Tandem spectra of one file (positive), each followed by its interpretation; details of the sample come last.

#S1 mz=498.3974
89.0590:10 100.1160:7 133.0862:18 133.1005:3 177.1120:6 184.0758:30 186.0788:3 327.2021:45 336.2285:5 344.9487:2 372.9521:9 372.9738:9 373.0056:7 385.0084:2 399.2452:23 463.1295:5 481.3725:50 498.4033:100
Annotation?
Neutral losses: NH3 to 481.3725. By mass alone: 89.0590 C4H9O2+. Retention 1.5 min.

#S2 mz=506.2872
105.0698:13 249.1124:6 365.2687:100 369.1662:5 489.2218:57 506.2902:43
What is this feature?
Ion formula probably C24H45NO8P+. Likely class: Glycerophospholipids. (p = 0.69). Retention 1.5 min.
Assigned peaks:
- m/z 506.2902 precursor
- m/z 369.1662 C15H30O8P+
- m/z 365.2687 C22H37O4+
- m/z 249.1124 C14H17O4+
- m/z 105.0698 C8H9+

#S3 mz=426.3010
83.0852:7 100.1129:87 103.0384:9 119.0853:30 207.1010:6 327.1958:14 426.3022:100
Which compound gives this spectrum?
Ion formula probably C27H40NO3+. (p = 0.85). Retention 1.6 min.
Assigned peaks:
- m/z 426.3022 precursor
- m/z 327.1958 C21H27O3+ (loss of C6H13N)
- m/z 207.1010 C12H15O3+
- m/z 119.0853 C9H11+
- m/z 103.0384 C4H7O3+
- m/z 100.1129 C6H14N+
- m/z 83.0852 C6H11+

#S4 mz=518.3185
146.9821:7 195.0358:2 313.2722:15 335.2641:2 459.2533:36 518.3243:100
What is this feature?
The ion is C24H50NNaO7P+. Retention 1.6 min.

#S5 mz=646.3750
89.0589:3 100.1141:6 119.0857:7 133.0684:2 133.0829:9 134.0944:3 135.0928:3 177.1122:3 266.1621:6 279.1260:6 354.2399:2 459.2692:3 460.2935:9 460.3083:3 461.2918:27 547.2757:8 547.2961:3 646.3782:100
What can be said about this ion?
Ion formula probably C32H56NO12+. The call may need more than this one scan. Retention 1.6 min.

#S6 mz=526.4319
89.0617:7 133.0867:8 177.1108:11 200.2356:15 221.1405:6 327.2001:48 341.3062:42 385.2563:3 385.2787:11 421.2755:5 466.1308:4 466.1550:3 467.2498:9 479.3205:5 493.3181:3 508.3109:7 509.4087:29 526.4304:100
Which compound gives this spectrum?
Ion formula probably C27H60NO8+. The call may need more than this one scan. Retention 1.6 min.

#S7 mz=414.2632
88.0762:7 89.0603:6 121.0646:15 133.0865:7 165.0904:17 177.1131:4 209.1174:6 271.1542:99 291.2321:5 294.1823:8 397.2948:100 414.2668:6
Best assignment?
By mass alone: 89.0603 C4H9O2+, 88.0762 C4H10NO+. Retention 1.6 min.

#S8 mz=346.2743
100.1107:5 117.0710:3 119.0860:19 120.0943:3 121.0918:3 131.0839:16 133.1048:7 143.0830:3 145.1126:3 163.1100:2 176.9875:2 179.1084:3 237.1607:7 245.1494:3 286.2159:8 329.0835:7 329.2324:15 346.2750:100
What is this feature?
Ion formula probably C22H36NO2+. Retention 1.7 min.

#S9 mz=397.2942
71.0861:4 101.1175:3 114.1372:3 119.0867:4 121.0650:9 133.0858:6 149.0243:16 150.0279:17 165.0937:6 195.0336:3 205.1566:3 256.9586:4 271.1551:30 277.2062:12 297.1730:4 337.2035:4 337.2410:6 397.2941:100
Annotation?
The ion is C23H41O5+. This scan alone may not settle the call. Retention 1.7 min.

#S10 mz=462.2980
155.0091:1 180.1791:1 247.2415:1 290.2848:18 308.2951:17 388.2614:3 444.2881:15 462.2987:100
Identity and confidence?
Tentatively the lipid LPE O-18:3 (C23H44NO6P, [M+H]+). This ion alone may not settle the call. (p = 0.56). Retention 1.7 min.
Assigned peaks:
- m/z 462.2987 precursor
- m/z 444.2881 C23H43NO5P+ (loss of H2O)
- m/z 388.2614 C20H39NO4P+ (loss of C3H6O2)
- m/z 308.2951 C20H38NO+
- m/z 290.2848 C20H36N+
- m/z 247.2415 C18H31+

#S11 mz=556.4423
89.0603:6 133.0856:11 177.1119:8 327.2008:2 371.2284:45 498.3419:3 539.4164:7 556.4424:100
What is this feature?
[M+NH4]+ of C28H58O9; probably Octaethylene glycol monododecyl ether, CCCCCCCCCCCCOCCOCCOCCOCCOCCOCCOCCOCCO or a near isomer. Likely class: Organooxygen compounds. (p = 0.71). Retention 1.7 min.
Assigned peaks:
- m/z 556.4424 precursor
- m/z 539.4164 C28H59O9+ (loss of NH3)
- m/z 371.2284 C16H35O9+
- m/z 327.2008 C14H31O8+
- m/z 177.1119 C8H17O4+
- m/z 133.0856 C6H13O3+
- m/z 89.0603 C4H9O2+
Possible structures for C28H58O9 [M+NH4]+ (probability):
- Octaethylene glycol monododecyl ether, CCCCCCCCCCCCOCCOCCOCCOCCOCCOCCOCCOCCO, p=0.71
- other, p=0.29

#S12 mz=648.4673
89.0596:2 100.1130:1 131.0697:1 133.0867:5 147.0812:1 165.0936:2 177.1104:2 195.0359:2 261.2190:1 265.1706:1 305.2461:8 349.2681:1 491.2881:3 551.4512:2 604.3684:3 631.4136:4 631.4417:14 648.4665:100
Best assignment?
C34H66NO10+; most likely C34H62O10 as [M+NH4]+. No structure assigned. (p = 0.89). Retention 1.7 min.
Assigned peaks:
- m/z 648.4665 precursor
- m/z 631.4417 C34H63O10+ (loss of NH3)
- m/z 551.4512 C30H63O8+ (loss of C4H3NO2)
- m/z 491.2881 C24H43O10+
- m/z 305.2461 C20H33O2+
- m/z 147.0812 C10H11O+
- m/z 131.0697 C6H11O3+
Possible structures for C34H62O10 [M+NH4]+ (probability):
- CCCCCCCCCCc1ccc(OCCOCCOCCOCCOCCOCCOCCOCCOCCO)cc1 (in silico), p=0.20
- CCC(C)(C)c1ccc(OCCOCCOCCOCCOCCOCCOCCOCCOCCO)c(C(C)(C)CC)c1, p=0.03
- other, p=0.77

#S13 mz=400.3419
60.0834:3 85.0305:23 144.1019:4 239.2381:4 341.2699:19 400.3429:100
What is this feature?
The ion is C23H46NO4+. (p = 1.00). Retention 1.7 min.
Assigned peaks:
- m/z 400.3429 precursor
- m/z 341.2699 C20H37O4+ (loss of C3H9N)
- m/z 239.2381 C16H31O+
- m/z 144.1019 C7H14NO2+

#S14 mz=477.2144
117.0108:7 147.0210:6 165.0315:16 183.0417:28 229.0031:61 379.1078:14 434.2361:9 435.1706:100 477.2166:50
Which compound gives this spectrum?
Ion formula probably C22H39O7P2+. (p = 0.74). Retention 1.8 min.
Assigned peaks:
- m/z 477.2166 precursor
- m/z 435.1706 C19H33O7P2+ (loss of C3H6)
- m/z 379.1078 C15H25O7P2+ (loss of C7H14)
- m/z 229.0031 C5H11O6P2+
- m/z 165.0315 C5H10O4P+
- m/z 147.0210 C5H8O3P+

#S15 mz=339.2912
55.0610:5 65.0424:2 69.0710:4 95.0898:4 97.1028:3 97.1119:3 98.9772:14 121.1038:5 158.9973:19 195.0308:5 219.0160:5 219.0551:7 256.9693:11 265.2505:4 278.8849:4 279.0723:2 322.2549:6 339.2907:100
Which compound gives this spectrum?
By mass alone: 69.0710 C5H9+. Retention 1.8 min.

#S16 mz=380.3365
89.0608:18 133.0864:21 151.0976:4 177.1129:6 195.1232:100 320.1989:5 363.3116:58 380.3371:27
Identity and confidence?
[M+NH4]+ of C20H42O5; probably 3,6,9,12-Tetraoxatetracosan-1-ol, CCCCCCCCCCCCOCCOCCOCCOCCO or a near isomer. (p = 0.79). Retention 1.8 min.
Assigned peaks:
- m/z 380.3371 precursor
- m/z 363.3116 C20H43O5+ (loss of NH3)
- m/z 195.1232 C8H19O5+
- m/z 151.0976 C6H15O4+
Possible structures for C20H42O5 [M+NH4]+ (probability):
- 3,6,9,12-Tetraoxatetracosan-1-ol, CCCCCCCCCCCCOCCOCCOCCOCCO, p=0.79
- 2-[2-[2-[2-(3-methylundecoxy)ethoxy]ethoxy]ethoxy]ethanol, CCCCCCCCC(C)CCOCCOCCOCCOCCO, p=0.04
- other, p=0.17

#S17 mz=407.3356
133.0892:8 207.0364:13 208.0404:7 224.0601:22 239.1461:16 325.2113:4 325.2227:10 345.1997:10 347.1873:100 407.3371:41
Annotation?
The ion is C22H47O6+. This scan alone may not settle the call. Much of the strong signal is not assigned to this ion. Retention 1.8 min.

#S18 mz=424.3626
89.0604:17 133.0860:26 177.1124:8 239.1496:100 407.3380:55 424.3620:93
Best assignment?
[M+NH4]+ of C22H46O6; probably Laureth-5, CCCCCCCCCCCCOCCOCCOCCOCCOCCO or a near isomer. (p = 0.78). Retention 1.8 min.
Assigned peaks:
- m/z 424.3620 precursor
- m/z 407.3380 C22H47O6+ (loss of NH3)
- m/z 239.1496 C10H23O6+
Possible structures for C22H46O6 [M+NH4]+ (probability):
- Laureth-5, CCCCCCCCCCCCOCCOCCOCCOCCOCCO, p=0.78
- CCCCCCCCCCC(C)OCCOCCOCCOCCOCCO, p=0.04
- other, p=0.18

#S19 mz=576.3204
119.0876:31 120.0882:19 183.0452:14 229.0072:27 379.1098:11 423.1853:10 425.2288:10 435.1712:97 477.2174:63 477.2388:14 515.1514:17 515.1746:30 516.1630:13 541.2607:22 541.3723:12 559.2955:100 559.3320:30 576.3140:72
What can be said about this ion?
Neutral losses: NH3 to 559.2955. Retention 1.9 min.

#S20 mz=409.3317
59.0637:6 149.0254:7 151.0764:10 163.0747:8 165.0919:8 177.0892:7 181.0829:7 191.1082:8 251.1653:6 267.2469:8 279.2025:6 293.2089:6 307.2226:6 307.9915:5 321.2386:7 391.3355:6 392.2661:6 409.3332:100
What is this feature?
No confident match or formula. Retention 2.0 min.

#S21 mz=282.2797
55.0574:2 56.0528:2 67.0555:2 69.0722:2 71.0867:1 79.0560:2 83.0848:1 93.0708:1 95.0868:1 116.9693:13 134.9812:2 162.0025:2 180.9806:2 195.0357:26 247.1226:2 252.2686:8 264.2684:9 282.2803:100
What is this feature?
By mass alone: 83.0848 C6H11+, 71.0867 C5H11+, 67.0555 C5H7+. Retention 2.0 min.

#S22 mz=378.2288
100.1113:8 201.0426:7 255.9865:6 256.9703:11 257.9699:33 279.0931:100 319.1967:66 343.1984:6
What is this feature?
Ion formula probably C21H32NO5+. May be an in-source fragment. Much of the strong signal is not assigned to this ion. Retention 2.0 min.

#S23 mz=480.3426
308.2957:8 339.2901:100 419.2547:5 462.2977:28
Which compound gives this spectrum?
Ion formula probably C24H51NO6P+. (p = 0.57). Retention 2.0 min.
Assigned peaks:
- m/z 339.2901 C21H39O3+
- m/z 308.2957 C20H38NO+

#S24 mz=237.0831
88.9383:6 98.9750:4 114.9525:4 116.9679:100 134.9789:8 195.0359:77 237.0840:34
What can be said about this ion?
Likely calcium adduct ion: CaC8H21O3S+. (p = 0.93). Retention 2.0 min.

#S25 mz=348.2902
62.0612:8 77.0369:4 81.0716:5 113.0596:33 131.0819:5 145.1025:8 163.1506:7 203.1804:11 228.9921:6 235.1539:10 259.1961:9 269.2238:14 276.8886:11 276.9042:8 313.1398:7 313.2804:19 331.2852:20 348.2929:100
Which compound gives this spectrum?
Ion formula probably C22H38NO2+. Retention 2.1 min.

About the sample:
Source: Mus musculus
Study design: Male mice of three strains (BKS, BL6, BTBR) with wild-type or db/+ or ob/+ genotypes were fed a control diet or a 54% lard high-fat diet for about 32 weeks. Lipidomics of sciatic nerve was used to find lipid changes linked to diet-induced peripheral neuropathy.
Sample: time: 36 weeks of age; method: QTOF positive mode; material: sciatic nerve; genotype: ob/+ heterozygote; treatment: high-fat diet (54% kcal lard); strain: BTBR
Dataset: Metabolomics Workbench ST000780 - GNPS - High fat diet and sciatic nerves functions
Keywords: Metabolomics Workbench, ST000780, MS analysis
